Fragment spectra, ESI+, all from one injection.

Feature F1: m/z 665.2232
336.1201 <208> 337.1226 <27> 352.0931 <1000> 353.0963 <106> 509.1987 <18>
Formula candidates: C35H37O13+ (score 0.54, explains 93%). Top candidate: [M+H]+ of C35H36O13. tR 333 s.

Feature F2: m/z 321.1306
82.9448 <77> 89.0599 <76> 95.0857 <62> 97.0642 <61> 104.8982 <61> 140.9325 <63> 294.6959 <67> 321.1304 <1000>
Best ion formula, uncertain: C12H26KO7+. This ion alone may not settle the call. tR 325 s.

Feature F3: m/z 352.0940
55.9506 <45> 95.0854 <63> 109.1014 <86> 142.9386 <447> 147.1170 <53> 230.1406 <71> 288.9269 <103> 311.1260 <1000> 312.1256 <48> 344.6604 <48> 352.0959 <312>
Ion formula C18H19KNO4+; adduct and structure open. This ion alone may not settle the call. Much of the strong signal is not assigned to this ion. tR 358 s.

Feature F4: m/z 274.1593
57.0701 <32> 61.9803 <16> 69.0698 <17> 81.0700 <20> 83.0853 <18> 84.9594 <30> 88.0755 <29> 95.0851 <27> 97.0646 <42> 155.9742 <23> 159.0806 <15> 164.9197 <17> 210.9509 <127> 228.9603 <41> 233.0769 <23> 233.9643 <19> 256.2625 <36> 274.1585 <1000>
By mass alone: 97.0646 C6H9O+, 95.0851 C7H11+, 88.0755 C4H10NO+, 83.0853 C6H11+, 81.0700 C6H9+, 69.0698 C5H9+, 57.0701 C4H9+. tR 325 s.

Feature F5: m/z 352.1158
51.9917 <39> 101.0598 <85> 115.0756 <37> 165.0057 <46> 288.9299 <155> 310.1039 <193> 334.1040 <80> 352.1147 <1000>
By mass alone: 115.0756 C6H11O2+, 101.0598 C5H9O2+. tR 318 s.

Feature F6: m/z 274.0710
200.0701 <9> 210.9505 <26> 228.9615 <14> 256.0601 <316>(C14H10NO4+) 257.0637 <26> 274.0708 <1000>(C14H12NO5+ precursor)
Ion C14H12NO5+, likely [M+H]+ of C14H11NO5; structure open. Confidence 0.85. tR 290 s.

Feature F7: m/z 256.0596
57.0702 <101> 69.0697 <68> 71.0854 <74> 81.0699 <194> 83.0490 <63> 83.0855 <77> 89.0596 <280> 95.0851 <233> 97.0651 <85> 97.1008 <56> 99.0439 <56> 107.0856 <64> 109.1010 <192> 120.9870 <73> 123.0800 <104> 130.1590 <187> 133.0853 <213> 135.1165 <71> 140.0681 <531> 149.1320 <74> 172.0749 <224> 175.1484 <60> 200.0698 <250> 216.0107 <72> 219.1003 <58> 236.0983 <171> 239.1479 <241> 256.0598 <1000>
Best ion formula, uncertain: C14H10NO4+. This ion alone may not settle the call. tR 291 s.

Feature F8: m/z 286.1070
113.0595 <27> 212.1064 <10> 268.0965 <1000>(C16H14NO3+) 269.0998 <103> 286.1069 <529>(C16H16NO4+ precursor)
Tentatively Coumarin 343, O=C(O)c1cc2cc3c4c(c2oc1=O)CCCN4CCC3 or a related isomer (C16H15NO4, [M+H]+). Confidence 0.53. tR 342 s.
Chance of each structure for C16H15NO4 [M+H]+: Coumarin 343, O=C(O)c1cc2cc3c4c(c2oc1=O)CCCN4CCC3, p=0.48; something else, p=0.52

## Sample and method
MS platform: Q Exactive
Preparation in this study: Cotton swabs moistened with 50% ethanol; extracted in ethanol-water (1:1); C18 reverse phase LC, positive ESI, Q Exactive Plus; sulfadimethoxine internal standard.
This injection: method: C18 positive ESI Q Exactive Plus; run type: standard
Dataset: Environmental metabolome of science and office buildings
Tags: built environment
